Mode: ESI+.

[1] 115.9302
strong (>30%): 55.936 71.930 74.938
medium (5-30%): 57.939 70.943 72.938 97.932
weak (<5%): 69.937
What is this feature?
Reads as inorganic or metal-containing ion. Observed at 14.3 min.

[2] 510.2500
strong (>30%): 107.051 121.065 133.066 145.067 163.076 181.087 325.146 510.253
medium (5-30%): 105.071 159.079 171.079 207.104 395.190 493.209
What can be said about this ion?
Ion formula C29H36NO7+; adduct and structure open. Observed at 13.5 min.

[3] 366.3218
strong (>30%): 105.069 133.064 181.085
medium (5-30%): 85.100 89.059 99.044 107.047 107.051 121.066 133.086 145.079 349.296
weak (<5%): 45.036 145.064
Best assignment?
Losses from the precursor: NH3 to 349.296. Small ions: 133.086 C6H13O3+, 89.059 C4H9O2+. No formula scored well. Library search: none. Observed at 12.1 min.

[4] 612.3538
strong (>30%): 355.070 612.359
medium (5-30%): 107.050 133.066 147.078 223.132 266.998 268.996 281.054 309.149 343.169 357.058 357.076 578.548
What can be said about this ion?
Small ions: 107.050 C7H7O+. No formula scored well. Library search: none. Observed at 11.6 min.

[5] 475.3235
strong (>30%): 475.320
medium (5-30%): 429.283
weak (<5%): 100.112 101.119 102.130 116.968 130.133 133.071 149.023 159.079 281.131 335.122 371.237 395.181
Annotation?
Losses from the precursor: C2H6O to 429.283. Small ions: 130.133 C6H16N3+, 100.112 C6H14N+. No formula scored well. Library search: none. Observed at 13.9 min.

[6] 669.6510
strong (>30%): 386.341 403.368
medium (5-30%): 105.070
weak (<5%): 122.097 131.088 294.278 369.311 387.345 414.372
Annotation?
Small ions: 105.070 C8H9+. Formula candidates: C41H85N2O4+, score 0.74. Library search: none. Observed at 12.4 min.

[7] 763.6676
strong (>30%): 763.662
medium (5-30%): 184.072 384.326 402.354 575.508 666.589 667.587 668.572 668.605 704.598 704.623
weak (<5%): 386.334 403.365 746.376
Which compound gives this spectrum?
Losses from the precursor: C3H9N to 704.598. No formula scored well. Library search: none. Observed at 11.4 min.

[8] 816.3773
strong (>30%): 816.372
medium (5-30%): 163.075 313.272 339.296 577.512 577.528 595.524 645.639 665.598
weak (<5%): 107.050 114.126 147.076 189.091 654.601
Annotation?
Small ions: 147.076 C5H11N2O3+, 107.050 C7H7O+. No formula scored well. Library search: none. Observed at 11.6 min.

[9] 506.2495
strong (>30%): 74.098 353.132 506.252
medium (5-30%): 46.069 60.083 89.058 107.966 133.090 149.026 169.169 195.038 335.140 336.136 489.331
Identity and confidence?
Small ions: 169.169 C10H21N2+. No formula scored well. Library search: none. Observed at 13.9 min.

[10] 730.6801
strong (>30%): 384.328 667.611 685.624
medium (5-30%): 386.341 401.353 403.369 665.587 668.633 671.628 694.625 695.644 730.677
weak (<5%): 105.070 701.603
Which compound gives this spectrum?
Losses from the precursor: H2O + NH3 to 695.644, C2H7N to 685.624. No formula scored well. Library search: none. Observed at 12.6 min.

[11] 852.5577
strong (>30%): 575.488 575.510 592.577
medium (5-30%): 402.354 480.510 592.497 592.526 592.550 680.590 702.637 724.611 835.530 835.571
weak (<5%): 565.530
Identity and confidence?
Losses from the precursor: NH3 to 835.530. Tentative composition C43H83NO13P+. Observed at 12.0 min.

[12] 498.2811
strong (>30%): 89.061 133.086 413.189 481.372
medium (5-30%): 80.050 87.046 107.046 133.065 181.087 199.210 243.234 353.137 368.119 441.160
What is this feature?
Small ions: 80.050 C5H6N+. No formula scored well. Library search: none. Observed at 12.7 min.

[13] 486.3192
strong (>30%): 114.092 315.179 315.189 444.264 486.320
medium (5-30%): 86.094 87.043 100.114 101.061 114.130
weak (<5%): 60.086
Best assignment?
Small ions: 114.092 C6H12NO+, 101.061 C5H9O2+, 87.043 C4H7O2+. No formula scored well. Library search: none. Observed at 13.6 min.

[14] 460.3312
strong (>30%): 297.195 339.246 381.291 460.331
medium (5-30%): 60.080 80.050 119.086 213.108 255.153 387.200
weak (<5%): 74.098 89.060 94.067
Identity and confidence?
Small ions: 119.086 C9H11+, 80.050 C5H6N+, 60.080 C3H10N+. No formula scored well. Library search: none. Observed at 12.6 min.

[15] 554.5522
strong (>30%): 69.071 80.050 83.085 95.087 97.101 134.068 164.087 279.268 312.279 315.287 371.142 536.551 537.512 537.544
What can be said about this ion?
Peaks explained: 97.101 C7H13+, 83.085 C6H11+, 69.071 C5H9+. Tentative composition C35H72NO3+. Observed at 12.0 min.

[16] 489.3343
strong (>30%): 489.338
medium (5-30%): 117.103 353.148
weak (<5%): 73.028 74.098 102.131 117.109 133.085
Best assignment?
Small ions: 117.103 C5H13N2O+, 73.028 C3H5O2+. No formula scored well. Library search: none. Observed at 13.9 min.

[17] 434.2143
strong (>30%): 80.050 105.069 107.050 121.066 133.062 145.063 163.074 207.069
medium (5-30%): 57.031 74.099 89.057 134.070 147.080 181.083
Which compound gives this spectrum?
Small ions: 107.050 C7H7O+, 80.050 C5H6N+. No formula scored well. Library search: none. Observed at 13.6 min.

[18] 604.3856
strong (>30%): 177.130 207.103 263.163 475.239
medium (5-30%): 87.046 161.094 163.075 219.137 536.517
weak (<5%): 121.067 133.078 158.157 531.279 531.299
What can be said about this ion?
Tentative composition C34H54NO8+. This spectrum alone may not be enough to confirm it. Observed at 12.6 min.
Structure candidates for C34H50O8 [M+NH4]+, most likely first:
- 0.31 Cc1cc(CCC(=O)OCCOCCOCCOC(=O)CCc2cc(C)c(O)c(C(C)(C)C)c2)cc(C(C)(C)C)c1O
- 0.69 none of these

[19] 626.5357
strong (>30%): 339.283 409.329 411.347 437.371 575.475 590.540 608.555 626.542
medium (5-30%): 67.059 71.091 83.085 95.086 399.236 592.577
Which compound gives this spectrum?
Small ions: 95.086 C7H11+, 83.085 C6H11+. No formula scored well. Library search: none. Observed at 11.4 min.

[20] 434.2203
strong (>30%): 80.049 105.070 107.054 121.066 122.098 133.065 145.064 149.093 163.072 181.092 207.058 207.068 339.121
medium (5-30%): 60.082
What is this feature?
Small ions: 121.066 C8H9O+, 105.070 C8H9+, 80.049 C5H6N+. No formula scored well. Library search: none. Observed at 13.3 min.

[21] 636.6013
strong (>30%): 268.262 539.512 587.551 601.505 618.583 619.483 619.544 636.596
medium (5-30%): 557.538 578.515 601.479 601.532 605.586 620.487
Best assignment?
No formula scored well. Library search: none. Observed at 11.4 min.

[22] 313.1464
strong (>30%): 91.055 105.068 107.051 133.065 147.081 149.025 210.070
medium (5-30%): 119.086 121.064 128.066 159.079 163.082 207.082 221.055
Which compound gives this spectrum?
Small ions: 119.086 C9H11+, 91.055 C7H7+. No formula scored well. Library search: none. Observed at 12.7 min.

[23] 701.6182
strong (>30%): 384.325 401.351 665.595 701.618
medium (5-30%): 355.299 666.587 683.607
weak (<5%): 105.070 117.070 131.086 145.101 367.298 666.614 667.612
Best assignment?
Losses from the precursor: H2O to 683.607, 2 H2O to 665.595. Tentatively CCCCCCC(O)CCCCCCCCCCC(=O)NCc1cccc(CNC(=O)CCCCCCCCCCC(O)CCCCCC)c1 or a related isomer (C44H80N2O4, [M+H]+). Likely class: Fatty Acyls. Observed at 12.2 min.
Structure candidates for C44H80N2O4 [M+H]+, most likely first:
- 0.55 CCCCCCC(O)CCCCCCCCCCC(=O)NCc1cccc(CNC(=O)CCCCCCCCCCC(O)CCCCCC)c1
- 0.05 CCCCCCC(O)CCCCCCCCCCC(=O)NCc1ccc(CNC(=O)CCCCCCCCCCC(O)CCCCCC)cc1
- 0.40 none of these

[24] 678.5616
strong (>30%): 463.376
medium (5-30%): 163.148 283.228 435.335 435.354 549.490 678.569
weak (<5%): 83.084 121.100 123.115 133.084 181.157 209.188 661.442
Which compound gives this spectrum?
Tentative composition C41H76NO6+. A better scan would help confirm this. Observed at 11.5 min.

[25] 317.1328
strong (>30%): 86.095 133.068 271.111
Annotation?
[M+H]+ of C17H20N2O2S; best candidate, uncertain: Dioxopromethazine, CC(CN1c2ccccc2S(=O)(=O)c2ccccc21)N(C)C. Observed at 14.1 min.

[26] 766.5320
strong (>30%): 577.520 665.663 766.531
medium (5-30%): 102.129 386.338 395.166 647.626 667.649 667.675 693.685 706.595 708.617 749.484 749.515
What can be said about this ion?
Tentative composition C39H76NO13+. This spectrum alone may not be enough to confirm it. Observed at 13.1 min.

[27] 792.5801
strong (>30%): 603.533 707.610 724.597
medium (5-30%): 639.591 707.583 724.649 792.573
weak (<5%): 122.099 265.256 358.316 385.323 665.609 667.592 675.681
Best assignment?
Tentative composition C42H83NO10P+. Another ion of the same compound would help confirm this. Observed at 13.4 min.

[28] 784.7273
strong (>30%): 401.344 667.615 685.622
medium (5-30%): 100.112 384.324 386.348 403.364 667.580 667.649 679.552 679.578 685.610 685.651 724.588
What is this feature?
Small ions: 100.112 C6H14N+. No formula scored well. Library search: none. Observed at 12.8 min.

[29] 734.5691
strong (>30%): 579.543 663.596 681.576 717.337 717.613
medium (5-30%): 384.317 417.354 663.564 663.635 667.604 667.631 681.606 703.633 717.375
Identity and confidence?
Tentative composition C40H81NO8P+. Observed at 11.7 min.

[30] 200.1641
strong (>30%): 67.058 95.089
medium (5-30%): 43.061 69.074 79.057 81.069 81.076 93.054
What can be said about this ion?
Tentative composition C11H22NO2+. This spectrum alone may not be enough to confirm it. Some main peaks are unassigned, so the spectrum may be mixed. Observed at 12.6 min.

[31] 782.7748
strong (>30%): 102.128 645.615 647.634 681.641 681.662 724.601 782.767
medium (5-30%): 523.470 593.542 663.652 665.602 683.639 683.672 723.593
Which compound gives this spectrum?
Small ions: 102.128 C6H16N+. No formula scored well. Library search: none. Observed at 13.4 min.

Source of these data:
Source given for the study: unidentified soil organisms
Instrument: TripleTOF 5600
Material: soil
Method: positive mode, TripleTOF 5600
Study: Nitrogen deposition soil samples
